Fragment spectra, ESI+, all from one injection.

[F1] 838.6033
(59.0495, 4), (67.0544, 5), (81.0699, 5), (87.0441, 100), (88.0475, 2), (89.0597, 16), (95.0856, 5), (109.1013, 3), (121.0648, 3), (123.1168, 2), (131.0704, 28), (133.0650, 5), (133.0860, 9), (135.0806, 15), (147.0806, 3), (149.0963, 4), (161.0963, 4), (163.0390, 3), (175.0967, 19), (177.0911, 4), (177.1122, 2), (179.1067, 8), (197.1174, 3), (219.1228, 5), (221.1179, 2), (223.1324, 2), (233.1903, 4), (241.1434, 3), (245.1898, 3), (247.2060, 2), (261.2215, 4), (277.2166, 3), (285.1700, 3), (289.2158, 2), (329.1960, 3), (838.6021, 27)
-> By mass alone: 135.0806 C9H11O+, 133.0860 C6H13O3+, 131.0704 C6H11O3+, 89.0597 C4H9O2+, 87.0441 C4H7O2+, 81.0699 C6H9+. RT 9.5 min.

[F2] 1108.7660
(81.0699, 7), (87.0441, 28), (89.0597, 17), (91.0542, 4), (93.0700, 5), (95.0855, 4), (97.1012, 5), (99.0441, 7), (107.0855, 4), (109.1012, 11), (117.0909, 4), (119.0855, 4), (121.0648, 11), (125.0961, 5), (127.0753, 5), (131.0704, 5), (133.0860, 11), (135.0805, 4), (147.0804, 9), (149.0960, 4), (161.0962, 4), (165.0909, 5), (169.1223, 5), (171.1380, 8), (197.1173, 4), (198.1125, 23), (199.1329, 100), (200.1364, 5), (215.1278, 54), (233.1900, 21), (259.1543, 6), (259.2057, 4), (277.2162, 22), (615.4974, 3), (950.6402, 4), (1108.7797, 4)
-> By mass alone: 171.1380 C10H19O2+, 133.0860 C6H13O3+, 125.0961 C8H13O+, 121.0648 C8H9O+, 109.1012 C8H13+, 99.0441 C5H7O2+, 97.1012 C7H13+, 89.0597 C4H9O2+, 87.0441 C4H7O2+, 81.0699 C6H9+. RT 9.8 min.

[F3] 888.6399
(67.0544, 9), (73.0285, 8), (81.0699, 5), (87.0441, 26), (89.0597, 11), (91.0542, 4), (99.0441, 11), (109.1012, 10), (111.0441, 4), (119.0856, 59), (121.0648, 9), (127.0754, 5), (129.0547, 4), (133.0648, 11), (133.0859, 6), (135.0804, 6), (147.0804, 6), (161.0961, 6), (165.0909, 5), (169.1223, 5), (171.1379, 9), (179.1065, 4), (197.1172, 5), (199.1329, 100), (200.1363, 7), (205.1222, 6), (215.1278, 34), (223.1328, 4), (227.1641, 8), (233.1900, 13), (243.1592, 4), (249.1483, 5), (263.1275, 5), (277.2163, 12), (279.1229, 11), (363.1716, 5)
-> By mass alone: 171.1379 C10H19O2+, 135.0804 C9H11O+, 133.0859 C6H13O3+, 127.0754 C7H11O2+, 121.0648 C8H9O+, 119.0856 C9H11+, 109.1012 C8H13+, 99.0441 C5H7O2+, 89.0597 C4H9O2+, 87.0441 C4H7O2+, 81.0699 C6H9+, 73.0285 C3H5O2+, 67.0544 C5H7+. RT 9.9 min.

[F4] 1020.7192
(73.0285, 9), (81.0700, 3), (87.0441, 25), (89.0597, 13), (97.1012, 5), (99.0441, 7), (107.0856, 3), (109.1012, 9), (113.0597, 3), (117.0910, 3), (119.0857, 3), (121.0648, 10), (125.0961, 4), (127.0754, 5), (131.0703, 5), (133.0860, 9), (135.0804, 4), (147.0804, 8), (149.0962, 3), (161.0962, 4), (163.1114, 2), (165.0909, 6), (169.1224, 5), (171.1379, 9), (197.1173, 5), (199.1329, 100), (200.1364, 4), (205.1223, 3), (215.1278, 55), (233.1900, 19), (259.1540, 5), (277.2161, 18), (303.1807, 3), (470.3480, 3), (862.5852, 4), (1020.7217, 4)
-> By mass alone: 171.1379 C10H19O2+, 169.1224 C10H17O2+, 133.0860 C6H13O3+, 121.0648 C8H9O+, 109.1012 C8H13+, 99.0441 C5H7O2+, 89.0597 C4H9O2+, 87.0441 C4H7O2+, 73.0285 C3H5O2+. RT 9.9 min.

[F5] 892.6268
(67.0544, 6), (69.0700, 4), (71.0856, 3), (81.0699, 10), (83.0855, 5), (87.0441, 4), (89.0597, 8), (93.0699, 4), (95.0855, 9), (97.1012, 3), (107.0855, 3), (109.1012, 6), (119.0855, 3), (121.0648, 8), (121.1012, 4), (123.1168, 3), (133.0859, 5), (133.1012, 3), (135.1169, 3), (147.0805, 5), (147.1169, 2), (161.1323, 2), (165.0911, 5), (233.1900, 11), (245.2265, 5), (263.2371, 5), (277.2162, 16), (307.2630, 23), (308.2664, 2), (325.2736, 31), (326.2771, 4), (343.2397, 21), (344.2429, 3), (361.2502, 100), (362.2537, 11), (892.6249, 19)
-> By mass alone: 165.0911 C10H13O2+, 121.0648 C8H9O+, 109.1012 C8H13+, 95.0855 C7H11+, 89.0597 C4H9O2+, 81.0699 C6H9+, 67.0544 C5H7+. RT 9.7 min.

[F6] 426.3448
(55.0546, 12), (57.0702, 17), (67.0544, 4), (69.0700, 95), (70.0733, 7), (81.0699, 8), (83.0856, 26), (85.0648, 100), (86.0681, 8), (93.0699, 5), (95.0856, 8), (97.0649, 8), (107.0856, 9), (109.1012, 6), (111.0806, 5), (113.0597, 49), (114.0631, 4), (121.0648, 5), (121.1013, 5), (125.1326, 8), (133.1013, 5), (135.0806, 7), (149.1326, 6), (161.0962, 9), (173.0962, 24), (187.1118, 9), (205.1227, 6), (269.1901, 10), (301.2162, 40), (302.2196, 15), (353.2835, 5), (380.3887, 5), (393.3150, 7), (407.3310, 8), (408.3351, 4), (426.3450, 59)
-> Ion formula probably C29H45O2+. The selected precursor is its M+1 isotope peak. Estimated probability 0.75. RT 9.9 min.

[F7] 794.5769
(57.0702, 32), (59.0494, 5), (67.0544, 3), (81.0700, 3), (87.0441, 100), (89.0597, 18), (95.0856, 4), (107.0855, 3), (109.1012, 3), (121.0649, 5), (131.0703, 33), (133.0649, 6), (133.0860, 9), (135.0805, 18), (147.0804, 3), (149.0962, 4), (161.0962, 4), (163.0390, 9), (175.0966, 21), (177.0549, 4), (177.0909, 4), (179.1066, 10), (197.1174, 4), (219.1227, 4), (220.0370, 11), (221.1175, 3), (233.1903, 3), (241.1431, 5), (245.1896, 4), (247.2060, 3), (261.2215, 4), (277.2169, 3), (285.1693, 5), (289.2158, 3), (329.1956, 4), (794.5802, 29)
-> By mass alone: 135.0805 C9H11O+, 133.0860 C6H13O3+, 131.0703 C6H11O3+, 89.0597 C4H9O2+, 87.0441 C4H7O2+, 57.0702 C4H9+. RT 9.6 min.

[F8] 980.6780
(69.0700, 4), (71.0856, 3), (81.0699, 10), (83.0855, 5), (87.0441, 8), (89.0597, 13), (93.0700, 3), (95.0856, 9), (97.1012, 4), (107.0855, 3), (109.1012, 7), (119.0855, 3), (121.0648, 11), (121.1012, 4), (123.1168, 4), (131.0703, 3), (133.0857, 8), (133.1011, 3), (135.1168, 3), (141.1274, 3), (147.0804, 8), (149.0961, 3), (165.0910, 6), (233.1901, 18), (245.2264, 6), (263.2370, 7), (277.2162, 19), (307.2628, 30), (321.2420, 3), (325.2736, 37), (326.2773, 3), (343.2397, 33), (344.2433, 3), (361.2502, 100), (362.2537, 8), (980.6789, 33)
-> By mass alone: 133.0857 C6H13O3+, 121.0648 C8H9O+, 109.1012 C8H13+, 95.0856 C7H11+, 89.0597 C4H9O2+, 87.0441 C4H7O2+, 81.0699 C6H9+. RT 9.6 min.

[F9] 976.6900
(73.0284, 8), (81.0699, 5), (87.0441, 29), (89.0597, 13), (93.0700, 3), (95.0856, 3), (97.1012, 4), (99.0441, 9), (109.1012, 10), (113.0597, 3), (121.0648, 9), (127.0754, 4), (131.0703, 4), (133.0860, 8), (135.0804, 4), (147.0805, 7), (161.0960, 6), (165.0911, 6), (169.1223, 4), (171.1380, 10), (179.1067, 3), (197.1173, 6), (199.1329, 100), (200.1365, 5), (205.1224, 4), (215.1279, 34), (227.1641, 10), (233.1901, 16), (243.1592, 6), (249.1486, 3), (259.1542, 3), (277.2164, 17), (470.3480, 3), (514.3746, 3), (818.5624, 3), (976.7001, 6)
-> By mass alone: 171.1380 C10H19O2+, 133.0860 C6H13O3+, 121.0648 C8H9O+, 109.1012 C8H13+, 99.0441 C5H7O2+, 89.0597 C4H9O2+, 87.0441 C4H7O2+, 81.0699 C6H9+, 73.0284 C3H5O2+. RT 9.9 min.

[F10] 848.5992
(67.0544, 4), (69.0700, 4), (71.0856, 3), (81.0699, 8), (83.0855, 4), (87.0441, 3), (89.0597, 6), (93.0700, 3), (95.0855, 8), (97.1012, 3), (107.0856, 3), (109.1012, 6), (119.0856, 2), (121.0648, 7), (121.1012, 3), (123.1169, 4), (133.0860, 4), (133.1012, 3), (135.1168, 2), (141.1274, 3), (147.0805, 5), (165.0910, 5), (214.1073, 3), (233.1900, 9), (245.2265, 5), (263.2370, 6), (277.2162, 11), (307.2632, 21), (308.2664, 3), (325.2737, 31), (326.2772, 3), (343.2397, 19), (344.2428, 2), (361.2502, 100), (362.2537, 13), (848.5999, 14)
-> By mass alone: 121.0648 C8H9O+, 109.1012 C8H13+, 95.0855 C7H11+, 89.0597 C4H9O2+, 81.0699 C6H9+. RT 9.7 min.

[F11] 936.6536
(67.0544, 4) = C5H7+, (69.0700, 4), (71.0856, 3), (81.0699, 9) = C6H9+, (83.0855, 4) = C6H11+, (87.0441, 6) = C4H7O2+, (89.0597, 9), (93.0699, 3), (95.0855, 9) = C7H11+, (97.1012, 4), (107.0855, 3), (109.1012, 6) = C8H13+, (119.0856, 3), (121.0648, 9) = C8H9O+, (121.1012, 3), (123.1168, 4) = C9H15+, (133.0859, 7), (133.1012, 3), (135.1168, 2), (141.1275, 2), (147.0805, 6) = C10H11O+, (165.0910, 6) = C10H13O2+, (233.1900, 14) = C16H25O+, (245.2263, 6) = C18H29+, (263.2369, 7) = C18H31O+, (277.2161, 16) = C18H29O2+, (307.2630, 24) = C20H35O2+, (308.2663, 2), (321.2422, 3), (325.2736, 34) = C20H37O3+, (326.2770, 3), (343.2396, 26) = C19H36O3P+, (344.2430, 3), (361.2502, 100) = C19H38O4P+, (362.2537, 10), (936.6514, 24) = C49H95NO13P+ (precursor)
-> Tentatively the lipid PI 40:2 (C49H91O13P, [M+NH4]+). Estimated probability 0.58. RT 9.7 min.

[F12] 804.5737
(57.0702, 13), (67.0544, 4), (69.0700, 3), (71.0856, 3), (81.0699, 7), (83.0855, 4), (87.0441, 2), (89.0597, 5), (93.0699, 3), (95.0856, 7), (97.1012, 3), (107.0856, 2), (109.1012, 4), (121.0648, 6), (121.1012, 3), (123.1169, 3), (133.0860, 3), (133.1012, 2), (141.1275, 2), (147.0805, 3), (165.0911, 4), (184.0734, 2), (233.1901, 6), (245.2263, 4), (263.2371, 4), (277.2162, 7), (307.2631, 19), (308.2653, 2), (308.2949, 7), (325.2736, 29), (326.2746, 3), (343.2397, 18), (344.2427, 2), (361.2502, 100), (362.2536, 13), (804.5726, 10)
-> By mass alone: 121.0648 C8H9O+, 95.0856 C7H11+, 81.0699 C6H9+, 57.0702 C4H9+. RT 9.7 min.

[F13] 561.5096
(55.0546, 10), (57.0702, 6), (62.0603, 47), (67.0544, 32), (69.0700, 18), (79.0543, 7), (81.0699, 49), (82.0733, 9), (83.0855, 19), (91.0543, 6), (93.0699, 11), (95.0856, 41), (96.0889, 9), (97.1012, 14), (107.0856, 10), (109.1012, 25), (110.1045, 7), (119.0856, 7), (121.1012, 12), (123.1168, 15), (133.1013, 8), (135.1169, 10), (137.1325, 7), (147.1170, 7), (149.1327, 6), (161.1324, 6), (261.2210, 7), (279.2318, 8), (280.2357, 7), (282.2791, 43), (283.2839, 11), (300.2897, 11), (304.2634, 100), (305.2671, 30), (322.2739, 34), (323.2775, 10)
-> By mass alone: 161.1324 C12H17+, 149.1327 C11H17+, 147.1170 C11H15+, 137.1325 C10H17+, 135.1169 C10H15+, 133.1013 C10H13+, 123.1168 C9H15+, 119.0856 C9H11+, 109.1012 C8H13+, 107.0856 C8H11+, 97.1012 C7H13+, 95.0856 C7H11+, 93.0699 C7H9+, 91.0543 C7H7+, 83.0855 C6H11+, 81.0699 C6H9+, 79.0543 C6H7+, 69.0700 C5H9+, 67.0544 C5H7+, 62.0603 C2H8NO+, 57.0702 C4H9+, 55.0546 C4H7+. RT 10.0 min.

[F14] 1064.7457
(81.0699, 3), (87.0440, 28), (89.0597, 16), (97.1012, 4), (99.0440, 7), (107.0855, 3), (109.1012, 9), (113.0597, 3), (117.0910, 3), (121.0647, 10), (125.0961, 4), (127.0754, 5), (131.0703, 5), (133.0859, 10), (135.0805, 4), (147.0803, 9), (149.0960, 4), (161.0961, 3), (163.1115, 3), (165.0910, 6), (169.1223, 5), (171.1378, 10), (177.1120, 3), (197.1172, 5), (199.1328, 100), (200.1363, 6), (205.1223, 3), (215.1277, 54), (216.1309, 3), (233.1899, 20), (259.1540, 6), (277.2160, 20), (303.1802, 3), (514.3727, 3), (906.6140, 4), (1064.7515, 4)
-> By mass alone: 171.1378 C10H19O2+, 169.1223 C10H17O2+, 133.0859 C6H13O3+, 121.0647 C8H9O+, 109.1012 C8H13+, 99.0440 C5H7O2+, 89.0597 C4H9O2+, 87.0440 C4H7O2+. RT 9.8 min.

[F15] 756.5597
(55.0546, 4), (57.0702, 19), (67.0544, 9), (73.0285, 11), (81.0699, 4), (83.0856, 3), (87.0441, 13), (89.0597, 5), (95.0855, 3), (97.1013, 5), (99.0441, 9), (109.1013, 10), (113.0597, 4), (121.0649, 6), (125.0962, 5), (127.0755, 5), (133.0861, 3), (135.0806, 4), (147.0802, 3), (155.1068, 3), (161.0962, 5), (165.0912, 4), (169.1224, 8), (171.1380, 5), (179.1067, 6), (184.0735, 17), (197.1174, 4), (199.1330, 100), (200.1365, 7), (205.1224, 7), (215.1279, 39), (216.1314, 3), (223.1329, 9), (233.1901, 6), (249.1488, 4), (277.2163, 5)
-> By mass alone: 169.1224 C10H17O2+, 127.0755 C7H11O2+, 121.0649 C8H9O+, 109.1013 C8H13+, 99.0441 C5H7O2+, 97.1013 C7H13+, 87.0441 C4H7O2+, 73.0285 C3H5O2+, 67.0544 C5H7+, 57.0702 C4H9+. Formula candidates: C42H78NO10+ (96% of fragment height); C40H79NNaO10+ (96% of fragment height). RT 10.1 min.

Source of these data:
Organism: Alternaria
Instrument: Q Exactive
Study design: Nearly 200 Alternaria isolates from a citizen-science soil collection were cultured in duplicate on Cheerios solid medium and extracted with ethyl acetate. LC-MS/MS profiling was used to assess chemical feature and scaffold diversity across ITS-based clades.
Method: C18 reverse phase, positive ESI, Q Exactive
Time: 3 weeks
Material: fungal culture extract
Extract: ethyl acetate
Title: Chemical and Genetic Fungal Diversity
Accession: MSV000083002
